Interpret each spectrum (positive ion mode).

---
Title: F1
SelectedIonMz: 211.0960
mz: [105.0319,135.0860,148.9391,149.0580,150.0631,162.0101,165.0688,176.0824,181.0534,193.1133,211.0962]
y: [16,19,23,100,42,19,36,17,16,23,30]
[M+H]+ of C11H14O4; best candidate, uncertain: 2-(2-Hydroxyethoxy)ethyl benzoate, O=C(OCCOCCO)c1ccccc1. RT 1.4 min.

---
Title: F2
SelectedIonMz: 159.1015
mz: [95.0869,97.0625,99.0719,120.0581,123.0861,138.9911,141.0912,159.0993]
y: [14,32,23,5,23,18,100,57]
Losses from the precursor: H2O to 141.0912, CH2O2 + H2O to 95.0869. Low-mass fragments fit 95.0869 C7H11+. RT 1.6 min.

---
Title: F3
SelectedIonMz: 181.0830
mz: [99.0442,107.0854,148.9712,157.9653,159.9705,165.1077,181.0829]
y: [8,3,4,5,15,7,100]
Best ion formula, uncertain: C8H14NaO3+. This ion alone may not settle the call. RT 1.6 min.

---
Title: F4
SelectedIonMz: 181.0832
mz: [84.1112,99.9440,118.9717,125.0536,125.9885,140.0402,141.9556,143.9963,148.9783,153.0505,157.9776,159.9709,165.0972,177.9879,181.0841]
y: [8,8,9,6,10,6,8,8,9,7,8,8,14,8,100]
Best ion formula, uncertain: C8H14NaO3+. This ion alone may not settle the call. RT 1.6 min.

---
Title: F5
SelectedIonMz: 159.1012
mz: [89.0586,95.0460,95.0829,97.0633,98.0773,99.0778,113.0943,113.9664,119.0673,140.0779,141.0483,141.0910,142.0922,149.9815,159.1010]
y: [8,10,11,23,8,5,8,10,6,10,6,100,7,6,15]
C8H15O3+; most likely C8H14O3 as [M+H]+. No structure assigned. A better scan would help confirm this. RT 1.6 min.
Peak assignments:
- 89.0586: C4H9O2+ (C4H6O lost)
- 97.0633: C6H9O+ (C2H6O2 lost)
- 113.0943: C7H13O+ (CH2O2 lost)
- 141.0910: C8H13O2+ (H2O lost)
- 159.1010: C8H15O3+ precursor
Structure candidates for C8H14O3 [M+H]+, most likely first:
- 0.10 5-Oxooctanoic acid, CCCC(=O)CCCC(=O)O
- 0.05 2-n-Propyl-4-oxopentanoic acid, CCCC(CC(C)=O)C(=O)O
- 0.03 5-tert-butyl-3-hydroxyoxolan-2-one, CC(C)(C)C1CC(O)C(=O)O1
- 0.82 something else

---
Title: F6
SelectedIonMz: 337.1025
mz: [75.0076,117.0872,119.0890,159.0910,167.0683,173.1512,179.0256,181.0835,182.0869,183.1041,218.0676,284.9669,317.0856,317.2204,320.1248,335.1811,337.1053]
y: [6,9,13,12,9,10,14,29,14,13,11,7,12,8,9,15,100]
Best ion formula, uncertain: C18H18NaO5+. This ion alone may not settle the call. RT 1.7 min.

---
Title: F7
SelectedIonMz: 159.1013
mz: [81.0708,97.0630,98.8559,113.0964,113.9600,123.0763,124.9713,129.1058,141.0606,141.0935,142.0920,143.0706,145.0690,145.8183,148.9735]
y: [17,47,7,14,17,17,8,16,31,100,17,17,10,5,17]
Best ion formula, uncertain: C8H15O3+. RT 1.7 min.

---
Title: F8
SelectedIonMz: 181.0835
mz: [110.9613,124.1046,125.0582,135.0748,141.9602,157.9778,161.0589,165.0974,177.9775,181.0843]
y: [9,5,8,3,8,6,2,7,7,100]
Composition C8H14NaO3+; not identified further. This ion alone may not settle the call. RT 1.7 min.

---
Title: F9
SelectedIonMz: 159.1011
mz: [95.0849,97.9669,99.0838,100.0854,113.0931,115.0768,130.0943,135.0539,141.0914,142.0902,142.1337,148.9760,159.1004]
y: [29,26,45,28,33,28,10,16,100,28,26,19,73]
C8H15O3+; most likely C8H14O3 as [M+H]+. No structure assigned. RT 1.7 min.

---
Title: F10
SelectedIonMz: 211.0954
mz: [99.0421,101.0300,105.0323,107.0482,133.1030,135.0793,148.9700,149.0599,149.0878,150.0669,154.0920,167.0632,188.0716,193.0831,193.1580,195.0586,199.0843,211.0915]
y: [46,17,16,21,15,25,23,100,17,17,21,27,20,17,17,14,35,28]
Best ion formula, uncertain: C11H15O4+. A better scan would help confirm this. RT 1.8 min.

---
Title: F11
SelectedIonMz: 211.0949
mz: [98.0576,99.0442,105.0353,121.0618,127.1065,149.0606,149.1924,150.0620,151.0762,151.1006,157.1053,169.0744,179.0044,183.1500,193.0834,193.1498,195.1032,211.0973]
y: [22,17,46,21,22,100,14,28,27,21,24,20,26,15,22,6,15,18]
Composition C11H15O4+; not identified further. A better scan would help confirm this. RT 1.9 min.

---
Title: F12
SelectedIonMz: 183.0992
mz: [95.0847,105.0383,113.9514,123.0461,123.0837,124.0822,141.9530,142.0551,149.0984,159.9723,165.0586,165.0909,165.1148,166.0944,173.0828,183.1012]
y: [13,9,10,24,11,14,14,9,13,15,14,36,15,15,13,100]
Composition C10H15O3+; not identified further. A better scan would help confirm this. RT 1.9 min.

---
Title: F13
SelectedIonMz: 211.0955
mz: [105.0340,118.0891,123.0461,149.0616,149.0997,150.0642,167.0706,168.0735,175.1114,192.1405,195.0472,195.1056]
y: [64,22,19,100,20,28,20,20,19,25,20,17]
Composition C11H15O4+; not identified further. A better scan would help confirm this. RT 1.9 min.

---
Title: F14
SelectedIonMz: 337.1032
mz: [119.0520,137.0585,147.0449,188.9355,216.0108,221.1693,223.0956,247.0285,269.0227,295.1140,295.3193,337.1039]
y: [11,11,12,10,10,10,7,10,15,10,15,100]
Composition C18H18NaO5+; not identified further. This ion alone may not settle the call. RT 1.9 min.

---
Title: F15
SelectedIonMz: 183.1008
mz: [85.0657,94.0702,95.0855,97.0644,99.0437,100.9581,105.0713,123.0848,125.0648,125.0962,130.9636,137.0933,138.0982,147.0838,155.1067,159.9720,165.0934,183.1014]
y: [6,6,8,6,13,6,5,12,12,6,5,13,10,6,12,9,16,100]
C10H15O3+; most likely C10H14O3 as [M+H]+. No structure assigned. RT 2.0 min.

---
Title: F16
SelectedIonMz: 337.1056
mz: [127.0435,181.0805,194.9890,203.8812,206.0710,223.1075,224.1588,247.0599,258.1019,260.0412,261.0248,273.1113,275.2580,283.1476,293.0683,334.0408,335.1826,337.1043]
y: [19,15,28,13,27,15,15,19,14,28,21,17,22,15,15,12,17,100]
Best ion formula, uncertain: C18H18NaO5+. This ion alone may not settle the call. RT 2.0 min.

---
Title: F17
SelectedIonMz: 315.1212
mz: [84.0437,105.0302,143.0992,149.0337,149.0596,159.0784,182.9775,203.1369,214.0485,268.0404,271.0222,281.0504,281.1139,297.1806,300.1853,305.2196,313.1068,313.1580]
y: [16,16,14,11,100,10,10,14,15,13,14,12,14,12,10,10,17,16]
Composition C18H19O5+; not identified further. A better scan would help confirm this. Some main peaks are unassigned, so the spectrum may be mixed. RT 2.1 min.

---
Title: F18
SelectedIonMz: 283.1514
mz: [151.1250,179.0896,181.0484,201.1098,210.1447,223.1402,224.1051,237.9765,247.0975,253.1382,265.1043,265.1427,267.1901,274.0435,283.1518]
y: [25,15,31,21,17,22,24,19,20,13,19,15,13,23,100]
Best ion formula, uncertain: C15H23O5+. A better scan would help confirm this. RT 2.1 min.

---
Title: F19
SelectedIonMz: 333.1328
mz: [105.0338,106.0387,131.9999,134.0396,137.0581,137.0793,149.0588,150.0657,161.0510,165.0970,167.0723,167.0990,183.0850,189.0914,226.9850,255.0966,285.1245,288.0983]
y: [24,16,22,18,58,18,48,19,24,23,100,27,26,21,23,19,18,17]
Best ion formula, uncertain: C18H21O6+. A better scan would help confirm this. RT 2.1 min.
Peak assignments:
- 105.0338: C7H5O+
- 137.0581: C8H9O2+
- 137.0793: C5H13O4+
- 149.0588: C9H9O2+
- 167.0723: C9H11O3+
- 183.0850: C6H15O6+
- 189.0914: C12H13O2+

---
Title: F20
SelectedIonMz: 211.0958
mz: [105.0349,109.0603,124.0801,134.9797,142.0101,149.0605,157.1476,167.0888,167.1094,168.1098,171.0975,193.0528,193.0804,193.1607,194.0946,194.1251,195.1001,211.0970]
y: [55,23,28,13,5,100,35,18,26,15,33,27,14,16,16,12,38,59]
Best ion formula, uncertain: C11H15O4+. RT 2.1 min.

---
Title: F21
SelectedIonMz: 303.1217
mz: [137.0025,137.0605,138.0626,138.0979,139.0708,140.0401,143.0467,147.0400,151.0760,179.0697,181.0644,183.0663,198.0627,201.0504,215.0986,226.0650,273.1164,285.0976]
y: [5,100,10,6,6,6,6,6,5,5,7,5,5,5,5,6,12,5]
C17H19O5+; most likely C17H18O5 as [M+H]+. No structure assigned. RT 2.2 min.
Peak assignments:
- 137.0605: C8H9O2+
- 151.0760: C9H11O2+
- 179.0697: C10H11O3+
- 181.0644: C13H9O+
- 183.0663: C9H11O4+

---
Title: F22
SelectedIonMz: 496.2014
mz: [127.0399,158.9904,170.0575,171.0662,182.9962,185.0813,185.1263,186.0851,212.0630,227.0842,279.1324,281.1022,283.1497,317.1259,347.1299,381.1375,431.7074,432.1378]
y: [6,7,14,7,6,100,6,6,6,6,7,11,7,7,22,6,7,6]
C20H34NO13+; most likely C20H30O13 as [M+NH4]+. No structure assigned. RT 2.2 min.
Peak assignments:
- 127.0399: C6H7O3+
- 171.0662: C8H11O4+
- 185.0813: C9H13O4+
- 227.0842: C18H11+
- 347.1299: C15H23O9+
- 381.1375: C15H25O11+

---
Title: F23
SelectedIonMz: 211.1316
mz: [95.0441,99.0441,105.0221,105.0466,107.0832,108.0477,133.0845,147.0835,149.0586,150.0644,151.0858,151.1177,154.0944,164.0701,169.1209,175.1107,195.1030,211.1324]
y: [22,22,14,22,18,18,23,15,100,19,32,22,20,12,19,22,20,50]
Composition C12H19O3+; not identified further. A better scan would help confirm this. RT 2.2 min.

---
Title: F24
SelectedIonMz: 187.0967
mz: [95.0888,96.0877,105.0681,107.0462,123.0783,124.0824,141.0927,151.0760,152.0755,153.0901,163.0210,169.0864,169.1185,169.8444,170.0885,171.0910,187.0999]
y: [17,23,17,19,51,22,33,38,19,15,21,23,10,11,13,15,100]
Losses from the precursor: H2O to 169.0864, 2 H2O to 151.0760, CH2O2 to 141.0927. Low-mass fragments fit 141.0927 C8H13O2+. RT 2.3 min.

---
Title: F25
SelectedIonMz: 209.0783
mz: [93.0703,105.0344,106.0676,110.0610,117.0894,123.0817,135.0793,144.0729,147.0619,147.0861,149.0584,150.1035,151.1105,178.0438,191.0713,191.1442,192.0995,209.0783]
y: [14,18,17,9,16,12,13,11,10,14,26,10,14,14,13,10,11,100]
Best ion formula, uncertain: C11H13O4+. A better scan would help confirm this. RT 2.3 min.

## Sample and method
MS platform: maXis
Study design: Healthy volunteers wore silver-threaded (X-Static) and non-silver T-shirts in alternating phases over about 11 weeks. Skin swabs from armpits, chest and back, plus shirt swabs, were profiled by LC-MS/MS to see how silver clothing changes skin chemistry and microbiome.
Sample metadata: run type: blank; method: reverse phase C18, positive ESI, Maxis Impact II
Title: Lululemon clothes study
Accession: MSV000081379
